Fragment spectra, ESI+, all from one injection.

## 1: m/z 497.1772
strong (>30%): 497.1758 [C25H30NaO9+ (precursor)]
medium (5-30%): 233.0788 261.1083 [C13H18NaO4+] 381.0965 [C19H18NaO7+]
weak (<5%): 151.1118 [C10H15O+] 234.0842 262.1086 277.0704 337.0640 337.1146 365.1428 382.0884 495.2424 495.2992
Assignment: Likely formula C25H30O9 ([M+Na]+, ion C25H30NaO9+). Class: Benzene and substituted derivatives. This scan alone may not settle the call. Estimated probability 0.86. Eluted at 305 s.

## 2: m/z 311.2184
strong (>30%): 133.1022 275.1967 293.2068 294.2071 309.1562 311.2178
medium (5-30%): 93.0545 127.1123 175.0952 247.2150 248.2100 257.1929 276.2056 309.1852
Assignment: Composition C18H31O4+; not identified further. This scan alone may not settle the call. Eluted at 297 s.

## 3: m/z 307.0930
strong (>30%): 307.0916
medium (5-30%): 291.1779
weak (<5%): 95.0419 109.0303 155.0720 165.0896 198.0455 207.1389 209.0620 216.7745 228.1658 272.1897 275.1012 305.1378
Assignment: Best ion formula, uncertain: C17H16NaO4+. Another ion of the same compound would help confirm this. Eluted at 300 s.

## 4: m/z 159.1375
strong (>30%): 159.1367 [C9H19O2+ (precursor)]
medium (5-30%): 89.0604 101.0610 [C5H9O2+ (loss of C4H10)] 103.0743 [C5H11O2+ (loss of C4H8)] 115.0717
weak (<5%): 97.0669 97.1040 101.0434 105.0331 116.0028 117.0929 123.0798 141.0502 141.0809
Assignment: Likely formula C9H18O2 ([M+H]+, ion C9H19O2+). This scan alone may not settle the call. Estimated probability 0.82. Eluted at 303 s.
Structure candidates for C9H18O2 [M+H]+, most likely first: Methyl n-octanoate, CCCCCCCC(=O)OC: 0.24; Pentyl butyrate, CCCCCOC(=O)CCC: 0.09; 2-hexyl-1,3-dioxolane, CCCCCCC1OCCO1: 0.07; 2-(2-ethylbutyl)-1,3-dioxolane, CCC(CC)CC1OCCO1: 0.03; Butyl valerate, CCCCOC(=O)CCCC: 0.03; none of these: 0.54

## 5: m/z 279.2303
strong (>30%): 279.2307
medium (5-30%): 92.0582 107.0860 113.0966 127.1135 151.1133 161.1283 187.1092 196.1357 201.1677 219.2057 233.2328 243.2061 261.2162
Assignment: Best ion formula, uncertain: C18H31O2+. Eluted at 294 s.

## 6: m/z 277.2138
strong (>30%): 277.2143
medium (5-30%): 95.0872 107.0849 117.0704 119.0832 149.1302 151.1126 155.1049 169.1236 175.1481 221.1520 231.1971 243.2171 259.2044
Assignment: Best ion formula, uncertain: C18H29O2+. Eluted at 300 s.

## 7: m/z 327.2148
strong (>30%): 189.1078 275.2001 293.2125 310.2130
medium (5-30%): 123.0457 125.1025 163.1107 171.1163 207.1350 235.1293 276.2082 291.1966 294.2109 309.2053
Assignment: Best ion formula, uncertain: C18H31O5+. Eluted at 306 s.

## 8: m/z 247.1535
strong (>30%): 89.0246 [C3H5O3+] 145.0838 173.0818 [C8H13O4+ (loss of C4H10O)] 191.0916 [C8H15O5+ (loss of C4H8)]
medium (5-30%): 105.0534 [C4H9O3+] 117.0175 [C4H5O4+] 124.0603 135.0288 [C4H7O5+] 146.0930 155.0688 173.0481 174.0350 174.0818 211.1205
Assignment: Likely formula C12H22O5 ([M+H]+, ion C12H23O5+). This scan alone may not settle the call. Estimated probability 0.93. Eluted at 290 s.
Structure candidates for C12H22O5 [M+H]+, most likely first: dibutyl (s)-malate, CCCCOC(=O)CC(O)C(=O)OCCCC: 0.17; butyl 2-(2-butoxy-2-oxoethoxy)acetate, CCCCOC(=O)COCC(=O)OCCCC: 0.05; none of these: 0.78

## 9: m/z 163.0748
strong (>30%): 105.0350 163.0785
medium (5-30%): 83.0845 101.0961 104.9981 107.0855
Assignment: Formula candidates: C10H11O2+ (82% of fragment height). Under C10H11O2+: peaks explained: 107.0855 C8H11+, 105.0350 C7H5O+. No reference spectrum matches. Eluted at 306 s.

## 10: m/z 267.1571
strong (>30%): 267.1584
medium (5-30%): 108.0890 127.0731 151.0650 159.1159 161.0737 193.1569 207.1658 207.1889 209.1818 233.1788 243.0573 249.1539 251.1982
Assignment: Best ion formula, uncertain: C15H23O4+. This scan alone may not settle the call. Eluted at 304 s.

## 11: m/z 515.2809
strong (>30%): 269.1359
medium (5-30%): 99.0441 [C5H7O2+] 125.0983 163.0708 195.1367 239.1485 [C10H23O6+] 267.1556 [C13H24NaO4+] 270.1121 270.1388 293.2110 307.1842 345.2054 [C21H29O4+] 499.3503 513.3513
Assignment: [2M+Na]+ of C12H22O5; best candidate, uncertain: dibutyl (s)-malate, CCCCOC(=O)CC(O)C(=O)OCCCC. Another ion of the same compound would help confirm this. Estimated probability 0.69. Eluted at 292 s.

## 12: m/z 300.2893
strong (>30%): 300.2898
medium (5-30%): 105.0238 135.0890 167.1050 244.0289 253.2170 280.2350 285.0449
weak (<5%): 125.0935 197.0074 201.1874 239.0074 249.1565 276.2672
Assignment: Best ion formula, uncertain: C18H38NO2+. Eluted at 290 s.

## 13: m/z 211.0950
strong (>30%): 149.0599 [C9H9O2+ (*CCOC(=O)c1ccccc1)]
medium (5-30%): 105.0329 [C7H5O+ benzoyl] 149.0186 165.1588 193.1227 211.0951 [C11H15O4+ (precursor)]
weak (<5%): 106.0278 165.1309
Assignment: Likely 2-(2-Hydroxyethoxy)ethyl benzoate, O=C(OCCOCCO)c1ccccc1 (C11H14O4, [M+H]+). Class: Benzene and substituted derivatives. This scan alone may not settle the call. Estimated probability 0.77. Eluted at 299 s.
Structure candidates for C11H14O4 [M+H]+, most likely first: 2-(2-Hydroxyethoxy)ethyl benzoate, O=C(OCCOCCO)c1ccccc1: 0.77; none of these: 0.23

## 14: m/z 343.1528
strong (>30%): 163.0736 [C10H11O2+]
medium (5-30%): 105.0350 [C7H5O+] 149.0456 [C5H9O5+] 164.0793
weak (<5%): 163.0335 191.1100
Assignment: [M+H]+ of C20H22O5; best candidate, uncertain: Di(propylene glycol) dibenzoate, CC(COCC(C)OC(=O)c1ccccc1)OC(=O)c1ccccc1. This scan alone may not settle the call. Estimated probability 0.58. Eluted at 308 s.
Structure candidates for C20H22O5 [M+H]+, most likely first: Di(propylene glycol) dibenzoate, CC(COCC(C)OC(=O)c1ccccc1)OC(=O)c1ccccc1: 0.58; 2-(2-benzoyloxypropoxy)propyl benzoate, CC(COC(=O)c1ccccc1)OCC(C)OC(=O)c1ccccc1: 0.06; 3-(3-benzoyloxypropoxy)propyl benzoate, O=C(OCCCOCCCOC(=O)c1ccccc1)c1ccccc1: 0.05; none of these: 0.31

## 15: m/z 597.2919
strong (>30%): 597.2901 [C28H46NaO12+ (precursor)]
medium (5-30%): 183.0647 233.0537 247.1094 261.1063 269.1361 283.1498 365.1348 366.1368 409.1860 433.1803 [C21H30NaO8+] 437.2294 594.3123 595.3378
Assignment: Best ion formula, uncertain: C28H46NaO12+. Another ion of the same compound would help confirm this. Estimated probability 0.72. Eluted at 293 s.

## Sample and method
Organism or sample type: Homo sapiens
Instrument: maXis
Sample: extract: 80% methanol; material: skin swab; clinical group: deceased; treatment: decomposition of donor body outdoors; method: reverse phase C18, positive ESI, maXis II
Study: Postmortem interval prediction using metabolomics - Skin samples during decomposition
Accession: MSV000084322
